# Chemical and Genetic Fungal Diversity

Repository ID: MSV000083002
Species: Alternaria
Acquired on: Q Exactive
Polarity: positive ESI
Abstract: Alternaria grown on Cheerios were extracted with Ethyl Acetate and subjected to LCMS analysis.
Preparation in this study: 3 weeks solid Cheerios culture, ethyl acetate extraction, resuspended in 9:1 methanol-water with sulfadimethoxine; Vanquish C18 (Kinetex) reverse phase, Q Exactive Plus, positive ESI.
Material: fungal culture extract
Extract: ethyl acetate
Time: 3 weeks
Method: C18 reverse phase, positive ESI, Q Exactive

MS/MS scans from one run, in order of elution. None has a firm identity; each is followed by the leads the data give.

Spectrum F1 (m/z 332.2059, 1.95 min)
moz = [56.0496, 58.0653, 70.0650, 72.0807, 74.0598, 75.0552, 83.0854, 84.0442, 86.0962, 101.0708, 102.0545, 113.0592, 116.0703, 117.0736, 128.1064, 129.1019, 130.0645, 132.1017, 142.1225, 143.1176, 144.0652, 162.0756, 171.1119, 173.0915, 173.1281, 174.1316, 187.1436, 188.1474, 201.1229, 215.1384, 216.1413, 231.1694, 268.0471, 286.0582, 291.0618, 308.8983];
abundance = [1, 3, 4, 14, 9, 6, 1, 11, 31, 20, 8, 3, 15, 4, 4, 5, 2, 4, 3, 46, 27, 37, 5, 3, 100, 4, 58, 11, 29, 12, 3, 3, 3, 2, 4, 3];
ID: Ion formula probably C16H30NO6+. This scan alone may not settle the call. Much of the strong signal is not assigned to this ion.

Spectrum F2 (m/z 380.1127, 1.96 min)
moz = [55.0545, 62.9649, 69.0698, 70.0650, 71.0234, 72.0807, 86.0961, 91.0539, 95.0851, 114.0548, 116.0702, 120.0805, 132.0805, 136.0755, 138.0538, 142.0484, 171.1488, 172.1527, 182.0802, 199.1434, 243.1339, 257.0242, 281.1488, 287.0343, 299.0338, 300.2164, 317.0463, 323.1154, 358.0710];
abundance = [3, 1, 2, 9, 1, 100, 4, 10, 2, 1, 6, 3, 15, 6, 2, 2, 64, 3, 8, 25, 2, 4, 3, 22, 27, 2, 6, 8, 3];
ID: Low-mass fragments fit 171.1488 C9H19N2O+, 136.0755 C8H10NO+, 132.0805 C9H10N+, 116.0702 C5H10NO2+, 91.0539 C7H7+, 72.0807 C4H10N+, 70.0650 C4H8N+. No formula scored well. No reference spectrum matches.

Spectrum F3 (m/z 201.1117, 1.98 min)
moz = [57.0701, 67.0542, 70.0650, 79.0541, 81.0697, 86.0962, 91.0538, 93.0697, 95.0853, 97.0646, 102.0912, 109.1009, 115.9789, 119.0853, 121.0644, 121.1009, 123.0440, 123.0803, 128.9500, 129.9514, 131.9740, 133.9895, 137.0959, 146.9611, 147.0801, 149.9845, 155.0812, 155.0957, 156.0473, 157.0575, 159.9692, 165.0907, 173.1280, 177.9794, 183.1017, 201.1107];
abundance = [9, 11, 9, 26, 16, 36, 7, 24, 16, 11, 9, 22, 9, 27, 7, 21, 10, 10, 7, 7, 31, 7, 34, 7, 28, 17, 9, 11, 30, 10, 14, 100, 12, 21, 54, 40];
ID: Losses from the precursor: H2O to 183.1017, 2 H2O to 165.0907, 3 H2O to 147.0801, CH2O2 + H2O to 137.0959. Low-mass fragments fit 155.0812 C7H11N2O2+, 137.0959 C9H13O+, 123.0803 C8H11O+, 121.1009 C9H13+, 109.1009 C8H13+, 97.0646 C6H9O+, 95.0853 C7H11+, 93.0697 C7H9+, 81.0697 C6H9+, 79.0541 C6H7+, 70.0650 C4H8N+, 67.0542 C5H7+, 57.0701 C4H9+. No formula scored well. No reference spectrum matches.

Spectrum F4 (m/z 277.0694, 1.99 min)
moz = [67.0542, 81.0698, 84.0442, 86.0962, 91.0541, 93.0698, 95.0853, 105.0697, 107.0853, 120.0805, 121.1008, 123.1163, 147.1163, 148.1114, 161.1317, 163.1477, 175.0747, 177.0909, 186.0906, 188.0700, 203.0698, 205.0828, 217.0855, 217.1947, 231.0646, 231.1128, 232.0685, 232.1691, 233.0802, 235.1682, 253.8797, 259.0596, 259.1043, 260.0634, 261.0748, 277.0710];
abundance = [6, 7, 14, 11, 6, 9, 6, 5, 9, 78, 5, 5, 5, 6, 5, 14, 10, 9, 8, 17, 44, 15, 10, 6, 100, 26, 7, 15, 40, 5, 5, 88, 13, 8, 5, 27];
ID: Losses from the precursor: H2O to 259.0596, CO2 to 233.0802, CH2O2 to 231.0646, C2H2O3 to 203.0698. Low-mass fragments fit 121.1008 C9H13+, 107.0853 C8H11+, 105.0697 C8H9+, 95.0853 C7H11+, 93.0698 C7H9+, 91.0541 C7H7+, 86.0962 C5H12N+, 84.0442 C4H6NO+, 81.0698 C6H9+, 67.0542 C5H7+. No formula scored well. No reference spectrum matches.

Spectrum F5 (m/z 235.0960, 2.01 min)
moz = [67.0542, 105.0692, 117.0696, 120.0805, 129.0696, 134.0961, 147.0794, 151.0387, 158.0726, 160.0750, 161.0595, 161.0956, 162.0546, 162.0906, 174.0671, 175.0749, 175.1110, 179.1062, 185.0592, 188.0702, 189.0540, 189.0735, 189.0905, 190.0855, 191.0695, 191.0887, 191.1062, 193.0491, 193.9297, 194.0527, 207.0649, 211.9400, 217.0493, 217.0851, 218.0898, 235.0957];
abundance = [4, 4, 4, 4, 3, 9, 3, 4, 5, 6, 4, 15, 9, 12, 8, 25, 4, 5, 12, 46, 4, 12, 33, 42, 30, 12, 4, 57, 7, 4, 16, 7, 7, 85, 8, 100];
label = ["C5H7+ (C8H8O4 lost)", "C8H9+ (C5H6O4 lost)", "C9H9+ (C4H6O4 lost)", "", "C10H9+ (C3H6O4 lost)", "", "C10H11O+ (C3H4O3 lost)", "C8H7O3+ (C5H8O lost)", "", "", "C10H9O2+ (C3H6O2 lost)", "C11H13O+ (C2H2O3 lost)", "", "", "", "C11H11O2+ (C2H4O2 lost)", "", "C11H15O2+ (C2O2 lost)", "C12H9O2+ (CH6O2 lost)", "", "C11H9O3+ (C2H6O lost)", "", "C12H13O2+ (CH2O2 lost)", "", "C11H11O3+ (C2H4O lost)", "", "C12H15O2+ (CO2 lost)", "C10H9O4+ (C3H6 lost)", "", "", "C11H11O4+ (C2H4 lost)", "", "", "C13H13O3+ (H2O lost)", "", "C13H15O4+ (precursor)"]
ID: Likely formula C13H14O4 ([M+H]+, ion C13H15O4+). Estimated probability 0.90.

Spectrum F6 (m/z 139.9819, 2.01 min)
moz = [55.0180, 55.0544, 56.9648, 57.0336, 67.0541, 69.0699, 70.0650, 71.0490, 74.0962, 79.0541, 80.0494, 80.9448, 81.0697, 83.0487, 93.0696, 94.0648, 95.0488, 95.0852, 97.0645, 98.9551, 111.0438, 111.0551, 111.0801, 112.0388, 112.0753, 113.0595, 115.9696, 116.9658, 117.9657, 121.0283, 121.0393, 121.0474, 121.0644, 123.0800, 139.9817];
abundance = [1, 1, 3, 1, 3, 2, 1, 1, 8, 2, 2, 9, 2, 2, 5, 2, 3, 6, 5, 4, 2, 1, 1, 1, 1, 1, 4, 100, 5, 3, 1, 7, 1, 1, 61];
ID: No formula scored well. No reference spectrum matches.

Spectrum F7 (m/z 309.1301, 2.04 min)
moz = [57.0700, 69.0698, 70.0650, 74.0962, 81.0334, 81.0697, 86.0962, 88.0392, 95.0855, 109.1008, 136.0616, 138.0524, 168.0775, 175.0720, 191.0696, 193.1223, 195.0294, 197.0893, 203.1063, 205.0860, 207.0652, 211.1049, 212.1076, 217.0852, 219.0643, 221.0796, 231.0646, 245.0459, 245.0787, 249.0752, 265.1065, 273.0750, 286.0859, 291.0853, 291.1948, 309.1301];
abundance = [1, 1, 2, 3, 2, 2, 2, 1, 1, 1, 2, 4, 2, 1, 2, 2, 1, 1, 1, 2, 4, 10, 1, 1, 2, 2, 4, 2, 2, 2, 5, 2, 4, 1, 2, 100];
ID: Low-mass fragments fit 136.0616 C5H6N5+, 109.1008 C8H13+, 95.0855 C7H11+, 88.0392 C3H6NO2+, 86.0962 C5H12N+, 81.0697 C6H9+, 81.0334 C5H5O+, 74.0962 C4H12N+, 70.0650 C4H8N+, 69.0698 C5H9+, 57.0700 C4H9+. Often a marker: 136.0616 (protonated adenine), 86.0962 (leucine or isoleucine immonium), 70.0650 (proline immonium); isomers are possible. No formula scored well. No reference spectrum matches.

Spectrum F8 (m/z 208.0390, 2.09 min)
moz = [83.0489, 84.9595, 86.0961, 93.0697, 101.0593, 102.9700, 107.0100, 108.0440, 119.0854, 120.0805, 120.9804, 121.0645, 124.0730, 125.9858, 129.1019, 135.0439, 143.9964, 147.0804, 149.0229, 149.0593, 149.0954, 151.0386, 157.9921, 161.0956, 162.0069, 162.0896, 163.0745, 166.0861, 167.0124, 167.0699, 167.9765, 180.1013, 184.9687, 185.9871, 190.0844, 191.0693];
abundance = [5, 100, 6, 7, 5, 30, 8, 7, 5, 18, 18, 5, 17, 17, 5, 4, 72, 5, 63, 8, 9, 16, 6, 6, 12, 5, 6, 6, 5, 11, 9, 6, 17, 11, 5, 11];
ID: Likely inorganic or metal-containing ion. This scan alone may not settle the call. Estimated probability 0.78.

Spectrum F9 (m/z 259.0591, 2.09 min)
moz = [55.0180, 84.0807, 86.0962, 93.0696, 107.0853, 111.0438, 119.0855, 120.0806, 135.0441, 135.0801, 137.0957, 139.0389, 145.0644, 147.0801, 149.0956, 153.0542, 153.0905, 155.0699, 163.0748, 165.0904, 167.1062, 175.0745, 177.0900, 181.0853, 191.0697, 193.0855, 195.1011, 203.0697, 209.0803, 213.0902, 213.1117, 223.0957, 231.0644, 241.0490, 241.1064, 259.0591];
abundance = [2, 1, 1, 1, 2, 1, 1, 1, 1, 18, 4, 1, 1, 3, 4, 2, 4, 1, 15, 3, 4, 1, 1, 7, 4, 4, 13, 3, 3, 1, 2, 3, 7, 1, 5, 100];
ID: Composition C14H11O5+; not identified further. This scan alone may not settle the call.

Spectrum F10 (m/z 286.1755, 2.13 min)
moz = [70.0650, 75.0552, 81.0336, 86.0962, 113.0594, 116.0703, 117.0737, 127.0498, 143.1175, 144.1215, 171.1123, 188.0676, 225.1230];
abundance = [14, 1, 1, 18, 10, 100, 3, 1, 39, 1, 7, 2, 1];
label = ["C4H8N+", "", "", "C5H12N+", "C6H9O2+ (C7H15N3O2 lost)", "C5H10NO2+ (C8H14N2O2 lost)", "", "", "C7H15N2O+ (C6H9NO3 lost)", "", "C8H15N2O2+ (C5H9NO2 lost)", "", ""]
ID: [M+H]+ of C13H23N3O4; a weak lead is Ala-Val-Pro, CC(N)C(=O)NC(C(=O)N1CCCC1C(=O)O)C(C)C or something close to it. Estimated probability 0.52.
Candidates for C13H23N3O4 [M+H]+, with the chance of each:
- 42% Ala-Val-Pro, CC(N)C(=O)NC(C(=O)N1CCCC1C(=O)O)C(C)C
- 4% Val-Ala-Pro, CC(NC(=O)C(N)C(C)C)C(=O)N1CCCC1C(=O)O
- 4% CC(C)CC(N)C(=O)NCC(=O)N1CCCC1C(=O)O
- 50% other

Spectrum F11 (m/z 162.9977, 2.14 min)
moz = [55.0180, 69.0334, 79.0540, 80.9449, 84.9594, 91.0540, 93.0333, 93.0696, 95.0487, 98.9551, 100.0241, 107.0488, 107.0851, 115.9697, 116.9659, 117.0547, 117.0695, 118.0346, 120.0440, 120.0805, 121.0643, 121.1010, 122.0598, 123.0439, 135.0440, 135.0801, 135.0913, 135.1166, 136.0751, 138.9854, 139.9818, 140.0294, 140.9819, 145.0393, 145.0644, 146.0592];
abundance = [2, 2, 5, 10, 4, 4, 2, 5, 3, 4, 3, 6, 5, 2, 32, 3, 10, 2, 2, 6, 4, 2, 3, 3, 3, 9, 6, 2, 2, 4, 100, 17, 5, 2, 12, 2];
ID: Likely inorganic or metal-containing ion. This scan alone may not settle the call. Estimated probability 0.78.

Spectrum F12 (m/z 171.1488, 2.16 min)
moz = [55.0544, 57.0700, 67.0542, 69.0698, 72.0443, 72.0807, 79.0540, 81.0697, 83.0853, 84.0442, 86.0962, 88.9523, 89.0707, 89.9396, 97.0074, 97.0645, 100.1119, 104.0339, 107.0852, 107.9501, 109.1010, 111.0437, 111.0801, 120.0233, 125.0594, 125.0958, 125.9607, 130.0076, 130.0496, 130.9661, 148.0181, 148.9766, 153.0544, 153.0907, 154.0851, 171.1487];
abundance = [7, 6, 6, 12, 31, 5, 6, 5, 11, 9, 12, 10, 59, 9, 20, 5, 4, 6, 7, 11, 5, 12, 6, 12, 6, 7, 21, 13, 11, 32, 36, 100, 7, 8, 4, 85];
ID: Composition C9H19N2O+; not identified further. This scan alone may not settle the call. Much of the strong signal is not assigned to this ion.

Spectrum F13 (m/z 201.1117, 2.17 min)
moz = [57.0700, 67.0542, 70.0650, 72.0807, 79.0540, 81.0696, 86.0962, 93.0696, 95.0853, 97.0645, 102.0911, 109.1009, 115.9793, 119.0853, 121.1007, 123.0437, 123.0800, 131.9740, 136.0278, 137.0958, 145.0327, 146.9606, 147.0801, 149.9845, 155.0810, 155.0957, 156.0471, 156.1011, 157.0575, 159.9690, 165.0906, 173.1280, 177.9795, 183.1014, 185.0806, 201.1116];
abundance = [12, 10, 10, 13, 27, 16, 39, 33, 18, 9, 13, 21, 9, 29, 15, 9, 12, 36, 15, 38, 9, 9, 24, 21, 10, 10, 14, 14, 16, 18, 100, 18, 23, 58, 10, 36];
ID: Losses from the precursor: H2O to 183.1014, 2 H2O to 165.0906, 3 H2O to 147.0801, CH2O2 + H2O to 137.0958. Low-mass fragments fit 156.1011 C8H14NO2+, 155.0810 C7H11N2O2+, 137.0958 C9H13O+, 123.0800 C8H11O+, 121.1007 C9H13+, 109.1009 C8H13+, 97.0645 C6H9O+, 95.0853 C7H11+, 93.0696 C7H9+, 81.0696 C6H9+, 79.0540 C6H7+, 72.0807 C4H10N+, 70.0650 C4H8N+, 67.0542 C5H7+, 57.0700 C4H9+. No formula scored well. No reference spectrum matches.

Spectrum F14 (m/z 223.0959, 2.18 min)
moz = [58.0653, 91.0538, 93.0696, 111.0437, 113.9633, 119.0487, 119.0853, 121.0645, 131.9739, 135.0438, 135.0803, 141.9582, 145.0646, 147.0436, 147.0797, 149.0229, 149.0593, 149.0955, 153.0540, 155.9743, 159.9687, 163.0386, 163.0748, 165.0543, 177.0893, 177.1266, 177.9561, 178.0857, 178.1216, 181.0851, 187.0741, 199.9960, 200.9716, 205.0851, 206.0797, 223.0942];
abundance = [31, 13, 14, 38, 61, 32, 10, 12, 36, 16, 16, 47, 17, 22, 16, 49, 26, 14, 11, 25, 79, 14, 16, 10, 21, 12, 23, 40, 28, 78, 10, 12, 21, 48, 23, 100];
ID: Losses from the precursor: H2O to 205.0851, C2H2O to 181.0851, C2H4O2 to 163.0748, C2H2O3 to 149.0955. Low-mass fragments fit 153.0540 C8H9O3+, 149.0955 C10H13O+, 135.0803 C9H11O+, 121.0645 C8H9O+, 119.0853 C9H11+, 111.0437 C6H7O2+, 93.0696 C7H9+, 91.0538 C7H7+, 58.0653 C3H8N+. Often a marker: 91.0538 (benzyl or tropylium); isomers are possible. No formula scored well. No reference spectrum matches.

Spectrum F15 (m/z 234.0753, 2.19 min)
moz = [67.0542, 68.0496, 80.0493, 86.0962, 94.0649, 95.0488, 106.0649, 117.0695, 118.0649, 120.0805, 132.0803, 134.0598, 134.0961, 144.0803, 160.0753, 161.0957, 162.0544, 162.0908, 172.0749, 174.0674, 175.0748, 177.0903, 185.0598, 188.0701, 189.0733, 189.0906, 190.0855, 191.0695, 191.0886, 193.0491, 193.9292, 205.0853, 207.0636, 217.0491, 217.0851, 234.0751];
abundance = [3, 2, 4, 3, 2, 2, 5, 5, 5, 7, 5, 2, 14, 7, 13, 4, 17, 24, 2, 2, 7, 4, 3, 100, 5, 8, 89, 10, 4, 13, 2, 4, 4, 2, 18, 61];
label = ["", "", "C5H6N+ (C7H6O4 lost)", "", "", "", "C7H8N+ (C5H4O4 lost)", "C9H9+ (C3H3NO4 lost)", "C8H8N+ (C4H4O4 lost)", "C8H10N+ (C4H2O4 lost)", "C9H10N+ (C3H2O4 lost)", "", "C9H12N+ (C3O4 lost)", "C10H10N+ (C2H2O4 lost)", "C10H10NO+ (C2H2O3 lost)", "", "C9H8NO2+ (C3H4O2 lost)", "C10H12NO+ (C2O3 lost)", "", "", "C11H11O2+ (CHNO2 lost)", "", "", "C11H10NO2+ (CH2O2 lost)", "", "", "C11H12NO2+ (CO2 lost)", "C11H11O3+ (HNCO lost)", "", "C10H9O4+ (C2H3N lost)", "", "", "", "", "", "C12H12NO4+ (precursor)"]
ID: Composition C12H12NO4+; not identified further. This scan alone may not settle the call. Estimated probability 0.96.

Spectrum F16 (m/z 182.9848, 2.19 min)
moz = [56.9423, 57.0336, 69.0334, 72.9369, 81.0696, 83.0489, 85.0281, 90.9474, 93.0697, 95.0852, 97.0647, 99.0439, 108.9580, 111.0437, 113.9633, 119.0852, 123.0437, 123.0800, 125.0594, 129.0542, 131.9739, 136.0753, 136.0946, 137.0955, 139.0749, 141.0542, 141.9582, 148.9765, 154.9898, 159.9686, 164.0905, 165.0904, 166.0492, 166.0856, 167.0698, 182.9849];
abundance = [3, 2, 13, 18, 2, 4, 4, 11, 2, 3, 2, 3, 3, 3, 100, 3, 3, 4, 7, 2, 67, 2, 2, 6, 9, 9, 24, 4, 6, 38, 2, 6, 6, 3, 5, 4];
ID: Probably not a sample metabolite as such: iron adduct ion, FeC5H7N2O2+. This scan alone may not settle the call. Estimated probability 0.92.
